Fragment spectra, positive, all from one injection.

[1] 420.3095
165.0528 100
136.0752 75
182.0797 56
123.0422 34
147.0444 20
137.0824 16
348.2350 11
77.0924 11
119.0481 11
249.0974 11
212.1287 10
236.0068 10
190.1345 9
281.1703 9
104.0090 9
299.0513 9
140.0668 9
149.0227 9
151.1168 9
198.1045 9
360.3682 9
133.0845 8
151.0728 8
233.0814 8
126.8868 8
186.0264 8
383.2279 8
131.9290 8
Likely Tyr-C16:0, CCCCCCCCCCCCCCCC(=O)NC(Cc1ccc(O)cc1)C(=O)O or a close isomer (C25H41NO4, [M+H]+). Class: Carboxylic acids and derivatives. tR 10.9 min.
Annotated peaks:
212.1287: C11H18NO3+
182.0797: C9H12NO3+
165.0528: C9H9O3+
149.0227: C8H5O3+
147.0444: C9H7O2+
136.0752: C8H10NO+
123.0422: C7H7O2+
119.0481: C8H7O+
Ranked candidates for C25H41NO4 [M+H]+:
76% Tyr-C16:0, CCCCCCCCCCCCCCCC(=O)NC(Cc1ccc(O)cc1)C(=O)O
3% ethyl 3-(4-hydroxyphenyl)-2-(tetradecanoylamino)propanoate, CCCCCCCCCCCCCC(=O)NC(Cc1ccc(O)cc1)C(=O)OCC
21% not listed

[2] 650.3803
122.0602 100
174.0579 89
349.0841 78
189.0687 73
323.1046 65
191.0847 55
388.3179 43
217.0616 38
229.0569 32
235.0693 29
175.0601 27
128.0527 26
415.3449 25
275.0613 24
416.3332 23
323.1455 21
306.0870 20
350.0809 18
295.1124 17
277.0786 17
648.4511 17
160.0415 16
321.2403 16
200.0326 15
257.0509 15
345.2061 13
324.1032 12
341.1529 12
Tentative composition C34H56N3O7S+. tR 11.3 min.
Annotated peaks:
235.0693: C11H11N2O4+
174.0579: C7H12NO2S+
160.0415: C6H10NO2S+
128.0527: C6H10NS+
122.0602: C7H8NO+

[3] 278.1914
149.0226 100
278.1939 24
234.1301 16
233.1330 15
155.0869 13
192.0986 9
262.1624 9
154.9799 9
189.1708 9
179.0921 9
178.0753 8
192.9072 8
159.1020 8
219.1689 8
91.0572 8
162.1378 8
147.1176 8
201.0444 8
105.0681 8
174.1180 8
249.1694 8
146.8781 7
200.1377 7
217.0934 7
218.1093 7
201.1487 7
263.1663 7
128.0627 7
Tentative composition C20H24N+. A better scan would help confirm this. Some main peaks are unassigned, so the spectrum may be mixed. tR 12.6 min.

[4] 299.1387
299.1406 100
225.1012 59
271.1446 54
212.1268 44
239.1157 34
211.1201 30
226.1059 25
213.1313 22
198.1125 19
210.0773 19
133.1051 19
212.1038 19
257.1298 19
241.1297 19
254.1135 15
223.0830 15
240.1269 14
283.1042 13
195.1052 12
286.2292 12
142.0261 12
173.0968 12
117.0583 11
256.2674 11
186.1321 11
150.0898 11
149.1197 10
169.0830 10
Tentative composition C17H19N2O3+. tR 13.2 min.

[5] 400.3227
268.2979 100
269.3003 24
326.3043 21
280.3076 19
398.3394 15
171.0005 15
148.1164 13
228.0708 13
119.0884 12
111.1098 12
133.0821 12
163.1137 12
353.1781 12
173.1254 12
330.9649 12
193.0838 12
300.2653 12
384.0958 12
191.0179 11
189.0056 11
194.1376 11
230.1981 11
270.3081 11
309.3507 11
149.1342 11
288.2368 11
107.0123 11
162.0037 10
Tentative composition C23H46NO2S+. A better scan would help confirm this. tR 13.3 min.

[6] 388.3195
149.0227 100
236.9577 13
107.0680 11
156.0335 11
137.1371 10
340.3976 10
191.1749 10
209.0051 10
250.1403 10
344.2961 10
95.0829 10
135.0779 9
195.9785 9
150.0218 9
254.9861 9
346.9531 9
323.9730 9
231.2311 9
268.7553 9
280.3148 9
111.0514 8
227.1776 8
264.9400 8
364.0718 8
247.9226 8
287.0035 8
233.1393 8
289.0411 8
Tentative composition C25H42NO2+. A better scan would help confirm this. Some main peaks are unassigned, so the spectrum may be mixed. tR 13.5 min.

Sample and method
The study covers: Homo sapiens, Rattus norvegicus
Acquired on: maXis
Preparation in this study: Stool extracts, C18 reversed-phase UHPLC, Bruker maXis Impact QTOF, positive polarity LC-MS/MS.
Material: stool
Method: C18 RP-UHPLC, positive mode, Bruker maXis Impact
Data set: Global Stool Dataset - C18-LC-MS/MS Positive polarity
